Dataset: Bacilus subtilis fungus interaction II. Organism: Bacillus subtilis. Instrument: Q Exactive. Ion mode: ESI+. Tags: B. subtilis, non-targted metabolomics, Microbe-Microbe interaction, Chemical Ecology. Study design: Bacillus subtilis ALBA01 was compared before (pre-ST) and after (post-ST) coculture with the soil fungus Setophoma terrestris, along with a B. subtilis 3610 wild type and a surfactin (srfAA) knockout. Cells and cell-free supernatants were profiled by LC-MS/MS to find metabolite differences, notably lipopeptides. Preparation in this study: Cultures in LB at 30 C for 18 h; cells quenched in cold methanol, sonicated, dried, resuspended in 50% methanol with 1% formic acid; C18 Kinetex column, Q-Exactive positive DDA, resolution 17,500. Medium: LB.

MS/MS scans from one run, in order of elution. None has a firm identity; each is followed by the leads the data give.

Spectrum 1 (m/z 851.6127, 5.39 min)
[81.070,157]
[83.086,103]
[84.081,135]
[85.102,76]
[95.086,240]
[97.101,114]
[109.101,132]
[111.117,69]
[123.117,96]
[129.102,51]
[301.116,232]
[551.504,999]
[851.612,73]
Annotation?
[M+H]+ of C44H87N2O11P; a weak lead is CCCCCCCCCCCCCCCCC(=O)OCC(COP(=O)(O)OCC(O)COC(=O)C(N)CCCCN)OC(=O)CCCCCCCCCCCCCC or something close to it. Class: Glycerophospholipids. Confidence 0.52.
Fragment ions: 851.612 = precursor; 551.504 = C35H67O4+; 301.116 = C9H22N2O7P+; 129.102 = C6H13N2O+; 123.117 = C9H15+; 111.117 = C8H15+; 109.101 = C8H13+; 97.101 = C7H13+; 95.086 = C7H11+; 85.102 = C6H13+; 84.081 = C5H10N+; 83.086 = C6H11+; 81.070 = C6H9+
Ranked candidates for C44H87N2O11P [M+H]+: CCC(C)CCCCCCCCCCCCC(=O)OCC(COP(=O)(O)OCC(O)COC(=O)C(N)CCCCN)OC(=O)CCCCCCCCCCC(C)CC, p=0.29; CCCCCCCCCCCCCCCC(=O)OCC(COP(=O)(O)OCC(O)COC(=O)C(N)CCCCN)OC(=O)CCCCCCCCCCCCCCC, p=0.17; CCCCCCCCCCCCCCCCC(=O)OCC(COP(=O)(O)OCC(O)COC(=O)C(N)CCCCN)OC(=O)CCCCCCCCCCCCCC, p=0.13; something else, p=0.41

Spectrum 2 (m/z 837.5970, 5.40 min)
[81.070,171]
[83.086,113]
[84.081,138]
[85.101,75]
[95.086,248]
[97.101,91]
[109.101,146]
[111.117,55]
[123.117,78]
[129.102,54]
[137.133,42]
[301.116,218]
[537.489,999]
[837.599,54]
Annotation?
Likely formula C43H85N2O11P ([M+H]+, ion C43H86N2O11P+). Class: Glycerophospholipids. Confidence 0.82.
Fragment ions: 837.599 = precursor; 537.489 = C34H65O4+; 301.116 = C9H22N2O7P+; 137.133 = C10H17+; 129.102 = C6H13N2O+; 123.117 = C9H15+; 111.117 = C8H15+; 109.101 = C8H13+; 97.101 = C7H13+; 95.086 = C7H11+; 85.101 = C6H13+; 84.081 = C5H10N+; 83.086 = C6H11+; 81.070 = C6H9+
Ranked candidates for C43H85N2O11P [M+H]+: CCCCCCCCCCCCCCCC(=O)OC(COC(=O)CCCCCCCCCCCCCC)COP(=O)(O)OCC(O)COC(=O)C(N)CCCCN, p=0.17; CCCCCCCCCCCCCCCC(=O)OCC(COP(=O)(O)OCC(O)COC(=O)C(N)CCCCN)OC(=O)CCCCCCCCCCCCCC (in silico), p=0.06; something else, p=0.77

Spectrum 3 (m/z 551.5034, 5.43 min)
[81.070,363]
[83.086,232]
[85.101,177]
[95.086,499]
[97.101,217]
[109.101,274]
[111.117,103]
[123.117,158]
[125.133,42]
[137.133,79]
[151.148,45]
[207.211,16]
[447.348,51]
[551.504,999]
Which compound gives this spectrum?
Ion formula probably C35H67O4+. Class: Glycerolipids. Confidence 0.70.
Fragment ions: 551.504 = precursor; 151.148 = C11H19+; 137.133 = C10H17+; 125.133 = C9H17+; 123.117 = C9H15+; 111.117 = C8H15+; 109.101 = C8H13+; 97.101 = C7H13+; 95.086 = C7H11+; 85.101 = C6H13+; 83.086 = C6H11+; 81.070 = C6H9+

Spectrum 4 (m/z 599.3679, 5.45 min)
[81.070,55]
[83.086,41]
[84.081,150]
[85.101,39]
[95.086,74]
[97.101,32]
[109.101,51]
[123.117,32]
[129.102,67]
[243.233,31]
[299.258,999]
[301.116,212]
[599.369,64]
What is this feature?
By mass alone: 129.102 C6H13N2O+, 109.101 C8H13+, 95.086 C7H11+, 84.081 C5H10N+, 81.070 C6H9+. Commonly read as 84.081 (lysine or pipecolate immonium), though other structures fit.

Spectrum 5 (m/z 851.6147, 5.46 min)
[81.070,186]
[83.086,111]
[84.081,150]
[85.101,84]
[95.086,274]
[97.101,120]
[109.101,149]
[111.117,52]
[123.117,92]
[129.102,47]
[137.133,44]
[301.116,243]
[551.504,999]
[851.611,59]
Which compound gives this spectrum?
[M+H]+ of C44H87N2O11P; a weak lead is CCCCCCCCCCCCCCCCC(=O)OCC(COP(=O)(O)OCC(O)COC(=O)C(N)CCCCN)OC(=O)CCCCCCCCCCCCCC or something close to it. Class: Glycerophospholipids. Confidence 0.52.
Fragment ions: 851.611 = precursor; 551.504 = C35H67O4+; 301.116 = C9H22N2O7P+; 137.133 = C10H17+; 129.102 = C6H13N2O+; 123.117 = C9H15+; 111.117 = C8H15+; 109.101 = C8H13+; 97.101 = C7H13+; 95.086 = C7H11+; 85.101 = C6H13+; 84.081 = C5H10N+; 83.086 = C6H11+; 81.070 = C6H9+
Ranked candidates for C44H87N2O11P [M+H]+: CCC(C)CCCCCCCCCCCCC(=O)OCC(COP(=O)(O)OCC(O)COC(=O)C(N)CCCCN)OC(=O)CCCCCCCCCCC(C)CC, p=0.29; CCCCCCCCCCCCCCCC(=O)OCC(COP(=O)(O)OCC(O)COC(=O)C(N)CCCCN)OC(=O)CCCCCCCCCCCCCCC, p=0.17; CCCCCCCCCCCCCCCCC(=O)OCC(COP(=O)(O)OCC(O)COC(=O)C(N)CCCCN)OC(=O)CCCCCCCCCCCCCC, p=0.13; something else, p=0.41

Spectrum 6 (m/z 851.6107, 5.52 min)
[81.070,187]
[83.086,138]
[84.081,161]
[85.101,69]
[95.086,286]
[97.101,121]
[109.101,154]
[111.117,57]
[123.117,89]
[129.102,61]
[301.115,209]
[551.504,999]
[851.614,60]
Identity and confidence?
[M+H]+ of C44H87N2O11P; a weak lead is CCCCCCCCCCCCCCCCC(=O)OCC(COP(=O)(O)OCC(O)COC(=O)C(N)CCCCN)OC(=O)CCCCCCCCCCCCCC or something close to it. Class: Glycerophospholipids. Confidence 0.52.
Fragment ions: 851.614 = precursor; 551.504 = C35H67O4+; 129.102 = C6H13N2O+; 123.117 = C9H15+; 111.117 = C8H15+; 109.101 = C8H13+; 97.101 = C7H13+; 95.086 = C7H11+; 85.101 = C6H13+; 84.081 = C5H10N+; 83.086 = C6H11+; 81.070 = C6H9+
Ranked candidates for C44H87N2O11P [M+H]+: CCC(C)CCCCCCCCCCCCC(=O)OCC(COP(=O)(O)OCC(O)COC(=O)C(N)CCCCN)OC(=O)CCCCCCCCCCC(C)CC, p=0.29; CCCCCCCCCCCCCCCC(=O)OCC(COP(=O)(O)OCC(O)COC(=O)C(N)CCCCN)OC(=O)CCCCCCCCCCCCCCC, p=0.17; CCCCCCCCCCCCCCCCC(=O)OCC(COP(=O)(O)OCC(O)COC(=O)C(N)CCCCN)OC(=O)CCCCCCCCCCCCCC, p=0.13; something else, p=0.41

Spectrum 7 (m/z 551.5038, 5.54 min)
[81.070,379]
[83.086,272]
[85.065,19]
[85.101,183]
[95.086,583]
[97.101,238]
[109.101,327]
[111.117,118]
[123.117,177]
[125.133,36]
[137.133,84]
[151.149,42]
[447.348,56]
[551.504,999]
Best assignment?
Ion formula probably C35H67O4+. Class: Glycerolipids. Confidence 0.70.
Fragment ions: 551.504 = precursor; 151.149 = C11H19+; 137.133 = C10H17+; 125.133 = C9H17+; 123.117 = C9H15+; 111.117 = C8H15+; 109.101 = C8H13+; 97.101 = C7H13+; 95.086 = C7H11+; 85.101 = C6H13+; 83.086 = C6H11+; 81.070 = C6H9+

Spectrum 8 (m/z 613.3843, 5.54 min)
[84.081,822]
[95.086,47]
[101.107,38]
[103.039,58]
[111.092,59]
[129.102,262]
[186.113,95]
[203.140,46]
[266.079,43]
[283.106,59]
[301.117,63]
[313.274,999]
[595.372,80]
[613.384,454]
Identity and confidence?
Formula candidates: C35H53N2O7+, score 0.72. If C35H53N2O7+: main product ions: 313.274 C19H37O3+, 203.140 C9H19N2O3+, 186.113 C9H16NO3+, 129.102 C6H13N2O+, 111.092 C6H11N2+, 103.039 C4H7O3+, 95.086 C7H11+, 84.081 C5H10N+.

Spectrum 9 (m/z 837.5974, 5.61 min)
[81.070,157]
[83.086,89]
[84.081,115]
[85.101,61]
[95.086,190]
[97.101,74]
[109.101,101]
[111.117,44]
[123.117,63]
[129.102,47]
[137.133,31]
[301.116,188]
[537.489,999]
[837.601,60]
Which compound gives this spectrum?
Likely formula C43H85N2O11P ([M+H]+, ion C43H86N2O11P+). Class: Glycerophospholipids. Confidence 0.82.
Fragment ions: 837.601 = precursor; 537.489 = C34H65O4+; 301.116 = C9H22N2O7P+; 129.102 = C6H13N2O+; 123.117 = C9H15+; 111.117 = C8H15+; 109.101 = C8H13+; 97.101 = C7H13+; 95.086 = C7H11+; 85.101 = C6H13+; 84.081 = C5H10N+; 83.086 = C6H11+; 81.070 = C6H9+
Ranked candidates for C43H85N2O11P [M+H]+: CCCCCCCCCCCCCCCC(=O)OC(COC(=O)CCCCCCCCCCCCCC)COP(=O)(O)OCC(O)COC(=O)C(N)CCCCN, p=0.17; CCCCCCCCCCCCCCCC(=O)OCC(COP(=O)(O)OCC(O)COC(=O)C(N)CCCCN)OC(=O)CCCCCCCCCCCCCC (in silico), p=0.06; something else, p=0.77

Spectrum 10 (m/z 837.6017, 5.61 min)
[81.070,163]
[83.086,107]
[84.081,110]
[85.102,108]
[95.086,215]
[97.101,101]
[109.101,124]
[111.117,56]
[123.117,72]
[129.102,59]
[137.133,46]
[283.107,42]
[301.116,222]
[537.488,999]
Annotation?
Likely formula C43H85N2O11P ([M+H]+, ion C43H86N2O11P+). Class: Glycerophospholipids. Confidence 0.82.
Fragment ions: 537.488 = C34H65O4+; 283.107 = C9H20N2O6P+; 137.133 = C10H17+; 129.102 = C6H13N2O+; 123.117 = C9H15+; 111.117 = C8H15+; 109.101 = C8H13+; 97.101 = C7H13+; 95.086 = C7H11+; 85.102 = C6H13+; 84.081 = C5H10N+; 83.086 = C6H11+; 81.070 = C6H9+
Ranked candidates for C43H85N2O11P [M+H]+: CCCCCCCCCCCCCCCC(=O)OC(COC(=O)CCCCCCCCCCCCCC)COP(=O)(O)OCC(O)COC(=O)C(N)CCCCN, p=0.17; CCCCCCCCCCCCCCCC(=O)OCC(COP(=O)(O)OCC(O)COC(=O)C(N)CCCCN)OC(=O)CCCCCCCCCCCCCC (in silico), p=0.06; something else, p=0.77

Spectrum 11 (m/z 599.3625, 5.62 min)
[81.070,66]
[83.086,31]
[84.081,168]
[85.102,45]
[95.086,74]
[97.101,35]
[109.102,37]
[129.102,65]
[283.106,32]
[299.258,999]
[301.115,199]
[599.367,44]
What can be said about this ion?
By mass alone: 129.102 C6H13N2O+, 95.086 C7H11+, 84.081 C5H10N+, 81.070 C6H9+. Commonly read as 84.081 (lysine or pipecolate immonium), though other structures fit.

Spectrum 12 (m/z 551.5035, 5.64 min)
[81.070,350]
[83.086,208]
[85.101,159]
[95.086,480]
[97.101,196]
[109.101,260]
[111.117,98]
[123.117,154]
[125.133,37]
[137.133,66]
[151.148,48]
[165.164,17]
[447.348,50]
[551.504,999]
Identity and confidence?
Ion formula probably C35H67O4+. Class: Glycerolipids. Confidence 0.70.
Fragment ions: 551.504 = precursor; 151.148 = C11H19+; 137.133 = C10H17+; 125.133 = C9H17+; 123.117 = C9H15+; 111.117 = C8H15+; 109.101 = C8H13+; 97.101 = C7H13+; 95.086 = C7H11+; 85.101 = C6H13+; 83.086 = C6H11+; 81.070 = C6H9+

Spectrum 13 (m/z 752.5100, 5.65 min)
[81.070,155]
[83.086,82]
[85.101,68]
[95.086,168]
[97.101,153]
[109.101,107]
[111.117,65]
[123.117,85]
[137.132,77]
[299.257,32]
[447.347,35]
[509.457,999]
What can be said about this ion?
Formula candidates: C45H70NO8+, score 0.76. The first would be C45H69NO8 as [M+H]+. If C45H70NO8+: assigned ions: 509.457 C32H61O4+, 137.132 C10H17+, 123.117 C9H15+, 111.117 C8H15+, 109.101 C8H13+, 97.101 C7H13+, 95.086 C7H11+, 85.101 C6H13+, 83.086 C6H11+, 81.070 C6H9+.

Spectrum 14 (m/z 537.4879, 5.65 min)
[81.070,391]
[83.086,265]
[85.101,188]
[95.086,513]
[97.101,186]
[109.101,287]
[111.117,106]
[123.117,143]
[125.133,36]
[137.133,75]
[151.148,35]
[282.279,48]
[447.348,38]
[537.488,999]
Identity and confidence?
Formula candidates: C34H65O4+, score 0.85. If C34H65O4+: fragment formulas: 151.148 C11H19+, 137.133 C10H17+, 125.133 C9H17+, 123.117 C9H15+, 111.117 C8H15+, 109.101 C8H13+, 97.101 C7H13+, 95.086 C7H11+, 85.101 C6H13+, 83.086 C6H11+, 81.070 C6H9+.

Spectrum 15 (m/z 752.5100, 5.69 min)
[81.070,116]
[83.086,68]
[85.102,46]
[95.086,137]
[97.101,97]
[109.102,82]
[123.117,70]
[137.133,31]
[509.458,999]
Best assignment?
By mass alone: 123.117 C9H15+, 109.102 C8H13+, 97.101 C7H13+, 95.086 C7H11+, 83.086 C6H11+, 81.070 C6H9+.

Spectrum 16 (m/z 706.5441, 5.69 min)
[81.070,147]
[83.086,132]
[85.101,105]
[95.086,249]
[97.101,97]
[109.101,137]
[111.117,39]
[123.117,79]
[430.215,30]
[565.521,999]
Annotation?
Formula candidates: C42H76NO5S+, score 0.08. By mass alone: 123.117 C9H15+, 109.101 C8H13+, 97.101 C7H13+, 95.086 C7H11+, 85.101 C6H13+, 83.086 C6H11+, 81.070 C6H9+.

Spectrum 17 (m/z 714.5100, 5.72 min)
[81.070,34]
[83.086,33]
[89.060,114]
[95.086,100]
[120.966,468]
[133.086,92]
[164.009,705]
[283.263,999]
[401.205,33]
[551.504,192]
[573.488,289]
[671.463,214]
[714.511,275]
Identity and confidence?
By mass alone: 133.086 C6H13O3+, 95.086 C7H11+, 89.060 C4H9O2+.

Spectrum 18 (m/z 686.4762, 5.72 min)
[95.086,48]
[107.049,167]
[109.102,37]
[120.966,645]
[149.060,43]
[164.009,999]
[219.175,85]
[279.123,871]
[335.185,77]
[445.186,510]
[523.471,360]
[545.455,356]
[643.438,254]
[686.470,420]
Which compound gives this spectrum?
Ion formula probably C37H69NO8P+.

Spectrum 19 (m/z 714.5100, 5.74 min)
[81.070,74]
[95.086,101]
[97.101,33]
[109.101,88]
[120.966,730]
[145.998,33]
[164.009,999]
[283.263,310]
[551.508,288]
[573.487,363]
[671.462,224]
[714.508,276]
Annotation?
By mass alone: 109.101 C8H13+, 95.086 C7H11+, 81.070 C6H9+.

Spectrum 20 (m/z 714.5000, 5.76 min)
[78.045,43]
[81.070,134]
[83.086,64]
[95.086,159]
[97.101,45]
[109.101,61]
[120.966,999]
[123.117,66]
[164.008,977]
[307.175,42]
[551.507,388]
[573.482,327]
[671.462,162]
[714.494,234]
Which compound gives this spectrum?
Precursor loses C2H8NO4P to 573.482. By mass alone: 123.117 C9H15+, 109.101 C8H13+, 95.086 C7H11+, 83.086 C6H11+, 81.070 C6H9+.

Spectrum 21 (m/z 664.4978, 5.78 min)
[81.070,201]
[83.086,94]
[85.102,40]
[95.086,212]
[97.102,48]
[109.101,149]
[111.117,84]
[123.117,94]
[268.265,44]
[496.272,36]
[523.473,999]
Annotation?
Formula candidates: C39H70NO5S+, score 0.11. By mass alone: 123.117 C9H15+, 111.117 C8H15+, 109.101 C8H13+, 95.086 C7H11+, 83.086 C6H11+, 81.070 C6H9+.

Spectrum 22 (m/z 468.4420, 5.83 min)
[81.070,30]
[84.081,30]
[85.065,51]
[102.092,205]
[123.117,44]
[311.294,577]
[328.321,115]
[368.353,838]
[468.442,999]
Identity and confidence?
[M+H]+ of C29H57NO3; probably CCCCCCCCCCCCCCCCCC(=O)OCCN1C(C)(C)CC(O)CC1(C)C or a near isomer. Class: Fatty Acyls. Confidence 0.71.
Fragment ions: 468.442 = precursor; 368.353 = C23H46NO2+; 328.321 = C20H42NO2+; 311.294 = C20H39O2+; 123.117 = C9H15+; 102.092 = C5H12NO+; 85.065 = C5H9O+
Ranked candidates for C29H57NO3 [M+H]+: CCCCCCCCCCCCCCCCCC(=O)OCCN1C(C)(C)CC(O)CC1(C)C, p=0.71; something else, p=0.29

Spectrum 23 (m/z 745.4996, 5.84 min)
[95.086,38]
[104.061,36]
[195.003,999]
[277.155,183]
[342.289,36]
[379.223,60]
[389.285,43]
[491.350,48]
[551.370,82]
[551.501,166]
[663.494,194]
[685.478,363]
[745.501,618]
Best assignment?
Ion formula probably C38H75NaO10P+. Confidence 0.54.
Fragment ions: 745.501 = precursor; 685.478 = C36H71NaO8P+ (C2H4O2 lost); 663.494 = C34H73NaO8P+ (C4H2O2 lost); 551.501 = C33H68NaO4+; 551.370 = C26H57NaO8P+; 491.350 = C26H52O6P+; 389.285 = C28H37O+; 379.223 = C16H37NaO6P+; 277.155 = C11H27NaO4P+; 195.003 = C3H9NaO6P+

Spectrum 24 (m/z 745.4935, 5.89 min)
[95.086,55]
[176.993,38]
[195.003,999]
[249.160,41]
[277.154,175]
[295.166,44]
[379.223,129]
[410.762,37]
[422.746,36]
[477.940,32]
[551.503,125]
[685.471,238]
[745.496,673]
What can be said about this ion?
Formula candidates: C42H70N2O7P+, score 0.09. Precursor loses C2H4O2 to 685.471. By mass alone: 95.086 C7H11+.

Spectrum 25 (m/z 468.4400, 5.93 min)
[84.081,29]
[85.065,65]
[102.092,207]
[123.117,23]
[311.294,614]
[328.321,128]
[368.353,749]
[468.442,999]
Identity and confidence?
[M+H]+ of C29H57NO3; probably CCCCCCCCCCCCCCCCCC(=O)OCCN1C(C)(C)CC(O)CC1(C)C or a near isomer. Class: Fatty Acyls. Confidence 0.71.
Fragment ions: 468.442 = precursor; 368.353 = C23H46NO2+; 328.321 = C20H42NO2+; 311.294 = C20H39O2+; 102.092 = C5H12NO+; 85.065 = C5H9O+
Ranked candidates for C29H57NO3 [M+H]+: CCCCCCCCCCCCCCCCCC(=O)OCCN1C(C)(C)CC(O)CC1(C)C, p=0.71; something else, p=0.29

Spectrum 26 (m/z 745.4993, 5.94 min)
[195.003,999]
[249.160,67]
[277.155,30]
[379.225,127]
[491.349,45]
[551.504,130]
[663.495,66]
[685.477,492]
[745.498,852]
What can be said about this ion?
Ion formula probably C38H75NaO10P+. Confidence 0.54.
Fragment ions: 745.498 = precursor; 685.477 = C36H71NaO8P+ (C2H4O2 lost); 551.504 = C35H67O4+; 195.003 = C3H9NaO6P+

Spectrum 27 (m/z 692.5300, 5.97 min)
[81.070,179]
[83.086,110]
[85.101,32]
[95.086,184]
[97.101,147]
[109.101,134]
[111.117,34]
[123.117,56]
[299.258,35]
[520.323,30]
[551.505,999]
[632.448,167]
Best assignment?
By mass alone: 123.117 C9H15+, 109.101 C8H13+, 97.101 C7H13+, 95.086 C7H11+, 83.086 C6H11+, 81.070 C6H9+.

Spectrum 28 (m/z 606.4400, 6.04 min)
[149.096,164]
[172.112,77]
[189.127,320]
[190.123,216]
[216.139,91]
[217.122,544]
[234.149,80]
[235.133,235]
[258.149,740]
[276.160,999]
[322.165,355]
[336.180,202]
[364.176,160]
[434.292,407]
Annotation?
By mass alone: 172.112 C12H14N+, 149.096 C10H13O+.

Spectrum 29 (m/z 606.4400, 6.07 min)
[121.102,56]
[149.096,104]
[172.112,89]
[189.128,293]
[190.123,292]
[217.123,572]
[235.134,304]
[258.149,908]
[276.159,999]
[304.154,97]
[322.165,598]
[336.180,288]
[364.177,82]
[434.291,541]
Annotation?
By mass alone: 172.112 C12H14N+, 149.096 C10H13O+.
